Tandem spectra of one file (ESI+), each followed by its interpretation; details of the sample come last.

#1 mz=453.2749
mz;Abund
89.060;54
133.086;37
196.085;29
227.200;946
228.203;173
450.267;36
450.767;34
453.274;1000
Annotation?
Tentatively Repaglinide, CCOc1cc(CC(=O)NC(CC(C)C)c2ccccc2N2CCCCC2)ccc1C(=O)O (C27H36N2O4, [M+H]+). A better scan would help confirm this. It comes off at 6.9 min.
Fragment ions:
  m/z 227.200 C14H27O2+
Possible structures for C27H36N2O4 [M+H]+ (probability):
  Repaglinide, CCOc1cc(CC(=O)NC(CC(C)C)c2ccccc2N2CCCCC2)ccc1C(=O)O (56%)
  none of these (44%)

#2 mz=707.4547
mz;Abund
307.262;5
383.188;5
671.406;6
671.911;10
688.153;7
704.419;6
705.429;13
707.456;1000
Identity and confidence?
Best ion formula, uncertain: C34H68NaO13+. A better scan would help confirm this. It comes off at 7.0 min.

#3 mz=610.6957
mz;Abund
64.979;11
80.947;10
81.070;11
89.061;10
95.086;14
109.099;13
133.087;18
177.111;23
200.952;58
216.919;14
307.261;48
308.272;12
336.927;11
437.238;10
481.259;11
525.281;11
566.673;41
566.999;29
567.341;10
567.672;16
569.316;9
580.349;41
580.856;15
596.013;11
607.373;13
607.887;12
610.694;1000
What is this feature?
Small ions: 95.086 C7H11+, 81.070 C6H9+. It comes off at 7.5 min.

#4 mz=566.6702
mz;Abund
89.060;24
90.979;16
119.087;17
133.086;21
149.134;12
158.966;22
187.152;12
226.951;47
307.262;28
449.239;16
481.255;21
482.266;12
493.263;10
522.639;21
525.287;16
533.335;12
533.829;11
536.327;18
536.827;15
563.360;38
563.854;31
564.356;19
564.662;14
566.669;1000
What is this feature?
Likely inorganic or metal-containing ion. A better scan would help confirm this. It comes off at 7.5 min.

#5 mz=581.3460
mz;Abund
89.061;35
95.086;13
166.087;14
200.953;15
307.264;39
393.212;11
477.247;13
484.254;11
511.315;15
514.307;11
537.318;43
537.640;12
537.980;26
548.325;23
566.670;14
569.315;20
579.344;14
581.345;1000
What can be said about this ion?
Best ion formula, uncertain: C33H50NaO7+. A better scan would help confirm this. It comes off at 7.5 min.

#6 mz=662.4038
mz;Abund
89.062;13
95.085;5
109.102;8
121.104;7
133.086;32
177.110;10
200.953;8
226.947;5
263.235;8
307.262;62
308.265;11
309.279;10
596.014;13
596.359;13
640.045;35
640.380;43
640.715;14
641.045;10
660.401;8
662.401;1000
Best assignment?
Small ions: 133.086 C6H13O3+, 109.102 C8H13+, 95.085 C7H11+. It comes off at 7.6 min.

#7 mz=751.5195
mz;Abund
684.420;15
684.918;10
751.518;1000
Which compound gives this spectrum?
Best ion formula, uncertain: C37H76NaO13+. This ion alone may not settle the call. It comes off at 7.6 min.

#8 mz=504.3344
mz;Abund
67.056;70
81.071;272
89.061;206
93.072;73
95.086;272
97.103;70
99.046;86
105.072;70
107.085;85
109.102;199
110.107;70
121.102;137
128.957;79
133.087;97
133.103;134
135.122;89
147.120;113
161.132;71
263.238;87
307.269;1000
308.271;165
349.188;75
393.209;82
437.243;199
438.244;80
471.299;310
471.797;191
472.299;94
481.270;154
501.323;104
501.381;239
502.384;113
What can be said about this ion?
Small ions: 161.132 C12H17+, 107.085 C8H11+. It comes off at 7.9 min.

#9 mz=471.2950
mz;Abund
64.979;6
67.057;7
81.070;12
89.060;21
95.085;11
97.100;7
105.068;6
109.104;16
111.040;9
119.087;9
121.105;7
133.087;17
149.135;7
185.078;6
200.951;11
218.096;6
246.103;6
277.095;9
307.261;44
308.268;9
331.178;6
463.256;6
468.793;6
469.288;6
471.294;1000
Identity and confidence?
Best ion formula, uncertain: C25H43O8+. It comes off at 7.9 min.

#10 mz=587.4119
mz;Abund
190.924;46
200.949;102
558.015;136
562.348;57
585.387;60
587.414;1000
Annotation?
Best ion formula, uncertain: C30H60NaO9+. This ion alone may not settle the call. It comes off at 8.3 min.

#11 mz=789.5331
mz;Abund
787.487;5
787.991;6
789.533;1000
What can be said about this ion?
Best ion formula, uncertain: C40H78NaO13+. This ion alone may not settle the call. It comes off at 8.3 min.

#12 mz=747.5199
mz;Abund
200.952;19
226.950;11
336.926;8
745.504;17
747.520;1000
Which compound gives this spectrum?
Best ion formula, uncertain: C38H76NaO12+. A better scan would help confirm this. It comes off at 8.8 min.

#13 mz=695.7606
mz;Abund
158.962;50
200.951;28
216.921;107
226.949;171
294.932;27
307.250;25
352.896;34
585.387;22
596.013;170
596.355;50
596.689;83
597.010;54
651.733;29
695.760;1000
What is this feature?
Likely inorganic or metal-containing ion. It comes off at 9.1 min.

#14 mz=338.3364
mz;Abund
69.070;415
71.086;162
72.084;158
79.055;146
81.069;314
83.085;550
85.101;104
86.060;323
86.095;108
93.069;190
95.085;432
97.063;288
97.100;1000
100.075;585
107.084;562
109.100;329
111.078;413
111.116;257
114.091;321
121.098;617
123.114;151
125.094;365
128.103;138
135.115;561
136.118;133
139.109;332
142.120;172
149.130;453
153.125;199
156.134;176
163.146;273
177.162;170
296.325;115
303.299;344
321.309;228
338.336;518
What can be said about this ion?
Losses from the precursor: NH3 to 321.309, H2O + NH3 to 303.299, C2H2O to 296.325. Small ions: 114.091 C6H12NO+, 95.085 C7H11+, 86.060 C4H8NO+, 85.101 C6H13+, 83.085 C6H11+, 79.055 C6H7+, 71.086 C5H11+, 69.070 C5H9+. It comes off at 9.2 min.

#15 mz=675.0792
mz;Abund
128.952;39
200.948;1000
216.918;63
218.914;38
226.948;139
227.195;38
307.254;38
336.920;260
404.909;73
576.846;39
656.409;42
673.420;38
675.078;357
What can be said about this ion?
Likely inorganic or metal-containing ion. It comes off at 9.3 min.

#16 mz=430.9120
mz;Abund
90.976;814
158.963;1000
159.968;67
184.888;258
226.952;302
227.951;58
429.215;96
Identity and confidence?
Probably not a sample metabolite as such: salt cluster ion, C6H6O12Na7+. It comes off at 9.6 min.

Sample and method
Source given for the study: Marine Sediment
Instrument: impact
Study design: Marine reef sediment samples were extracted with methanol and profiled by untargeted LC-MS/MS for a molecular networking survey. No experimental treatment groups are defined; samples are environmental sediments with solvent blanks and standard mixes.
Material: marine reef sediment
Method: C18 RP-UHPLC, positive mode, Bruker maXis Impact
Extract: 50% methanol
Project: SEED Sediment Samples Dec 2018
Repository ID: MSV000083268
